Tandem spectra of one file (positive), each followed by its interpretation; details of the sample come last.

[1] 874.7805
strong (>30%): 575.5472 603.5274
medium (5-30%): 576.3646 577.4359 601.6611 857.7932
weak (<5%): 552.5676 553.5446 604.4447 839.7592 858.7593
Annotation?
Ion formula probably C55H104NO6+. A better scan would help confirm this. It comes off at 27.5 min.

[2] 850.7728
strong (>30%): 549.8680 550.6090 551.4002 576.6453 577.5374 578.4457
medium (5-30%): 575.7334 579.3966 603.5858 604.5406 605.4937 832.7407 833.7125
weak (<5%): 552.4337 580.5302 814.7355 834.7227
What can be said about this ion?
Ion formula probably C53H102NO6+. The selected precursor is its M+2 isotope peak. It comes off at 27.5 min.

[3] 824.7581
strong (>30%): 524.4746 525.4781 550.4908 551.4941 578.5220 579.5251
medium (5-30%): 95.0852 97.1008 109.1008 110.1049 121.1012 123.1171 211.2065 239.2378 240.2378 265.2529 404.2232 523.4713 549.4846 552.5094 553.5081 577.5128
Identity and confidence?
Ion formula probably C51H100NO6+. The selected precursor is its M+2 isotope peak. It comes off at 27.5 min.

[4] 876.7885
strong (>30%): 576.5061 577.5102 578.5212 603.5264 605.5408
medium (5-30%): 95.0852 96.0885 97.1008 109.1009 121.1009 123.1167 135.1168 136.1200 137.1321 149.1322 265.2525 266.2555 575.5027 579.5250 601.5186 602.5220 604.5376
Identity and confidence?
Composition C55H104NO6+; not identified further. The selected precursor is its M+2 isotope peak. It comes off at 27.5 min.

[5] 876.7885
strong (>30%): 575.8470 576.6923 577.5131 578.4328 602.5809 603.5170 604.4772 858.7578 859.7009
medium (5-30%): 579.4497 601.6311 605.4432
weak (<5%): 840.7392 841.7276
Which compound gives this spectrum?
Ion formula probably C55H104NO6+. The selected precursor is its M+2 isotope peak. It comes off at 27.5 min.

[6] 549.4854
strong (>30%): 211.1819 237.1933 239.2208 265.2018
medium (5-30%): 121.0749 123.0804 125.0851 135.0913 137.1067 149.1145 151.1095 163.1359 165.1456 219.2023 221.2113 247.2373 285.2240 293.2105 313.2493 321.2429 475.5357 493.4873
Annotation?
Composition C35H65O4+; not identified further. A better scan would help confirm this. Much of the strong signal is not assigned to this ion. It comes off at 27.5 min.

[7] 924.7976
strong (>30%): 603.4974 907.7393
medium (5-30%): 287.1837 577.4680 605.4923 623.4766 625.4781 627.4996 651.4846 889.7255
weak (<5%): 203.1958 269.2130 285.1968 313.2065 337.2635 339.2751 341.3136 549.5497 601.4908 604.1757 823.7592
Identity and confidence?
Ion formula probably C59H106NO6+. It comes off at 27.5 min.
Fragment ions: 287.1837 = C15H27O5+; 577.4680 = C35H63NO5+•; 603.4974 = C38H67O5+; 627.4996 = C40H67O5+

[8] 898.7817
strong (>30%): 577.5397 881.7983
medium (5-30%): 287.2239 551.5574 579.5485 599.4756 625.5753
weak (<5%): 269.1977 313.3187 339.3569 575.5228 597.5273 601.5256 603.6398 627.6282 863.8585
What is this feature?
Ion formula probably C57H104NO6+. A better scan would help confirm this. Estimated probability 0.83. It comes off at 27.5 min.
Fragment ions: 579.5485 = C41H71O+; 625.5753 = C39H77O5+

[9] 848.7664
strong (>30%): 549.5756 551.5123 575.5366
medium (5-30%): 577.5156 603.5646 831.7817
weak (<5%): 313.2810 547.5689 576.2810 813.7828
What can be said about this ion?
Ion formula probably C53H102NO6+. It comes off at 27.6 min.

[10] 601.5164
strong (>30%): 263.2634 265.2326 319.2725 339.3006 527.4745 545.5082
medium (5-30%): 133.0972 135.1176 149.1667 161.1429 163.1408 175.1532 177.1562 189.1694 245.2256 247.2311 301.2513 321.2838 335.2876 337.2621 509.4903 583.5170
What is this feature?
Ion formula probably C39H69O4+. Much of the strong signal is not assigned to this ion. It comes off at 27.6 min.

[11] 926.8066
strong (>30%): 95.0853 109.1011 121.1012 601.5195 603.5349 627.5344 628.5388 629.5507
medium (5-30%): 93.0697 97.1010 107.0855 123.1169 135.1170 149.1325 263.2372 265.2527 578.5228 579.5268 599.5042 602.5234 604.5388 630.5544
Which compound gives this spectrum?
Ion formula probably C59H106NO6+. It comes off at 27.6 min.

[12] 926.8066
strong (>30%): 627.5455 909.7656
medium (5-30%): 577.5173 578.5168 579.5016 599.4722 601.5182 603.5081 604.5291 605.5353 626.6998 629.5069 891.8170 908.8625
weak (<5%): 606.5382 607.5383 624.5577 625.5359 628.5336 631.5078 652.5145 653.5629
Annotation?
Ion formula probably C59H106NO6+. The selected precursor is its M+2 isotope peak. It comes off at 27.6 min.

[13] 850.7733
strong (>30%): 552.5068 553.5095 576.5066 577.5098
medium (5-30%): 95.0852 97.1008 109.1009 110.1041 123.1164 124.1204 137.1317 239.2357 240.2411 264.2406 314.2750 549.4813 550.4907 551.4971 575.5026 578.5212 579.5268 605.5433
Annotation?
Composition C53H102NO6+; not identified further. The selected precursor is its M+2 isotope peak. It comes off at 27.6 min.

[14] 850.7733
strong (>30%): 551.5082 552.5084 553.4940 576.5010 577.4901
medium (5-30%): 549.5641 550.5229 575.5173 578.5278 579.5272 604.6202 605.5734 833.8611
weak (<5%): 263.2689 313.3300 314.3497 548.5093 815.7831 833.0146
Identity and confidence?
Ion formula probably C53H102NO6+. The selected precursor is its M+2 isotope peak. It comes off at 27.6 min.

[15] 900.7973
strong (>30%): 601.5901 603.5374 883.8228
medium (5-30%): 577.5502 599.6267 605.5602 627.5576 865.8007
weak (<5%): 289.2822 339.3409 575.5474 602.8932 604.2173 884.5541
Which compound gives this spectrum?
Likely formula C57H102O6 ([M+NH4]+, ion C57H106NO6+). It comes off at 27.7 min.

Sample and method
Organism: Homo sapiens
Study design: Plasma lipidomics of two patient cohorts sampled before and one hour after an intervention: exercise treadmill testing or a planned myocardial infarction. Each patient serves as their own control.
Sample metadata: extract: modified Folch chloroform/methanol; material: plasma; method: LC-MS positive mode, Orbitrap Velos, CSH column
Project: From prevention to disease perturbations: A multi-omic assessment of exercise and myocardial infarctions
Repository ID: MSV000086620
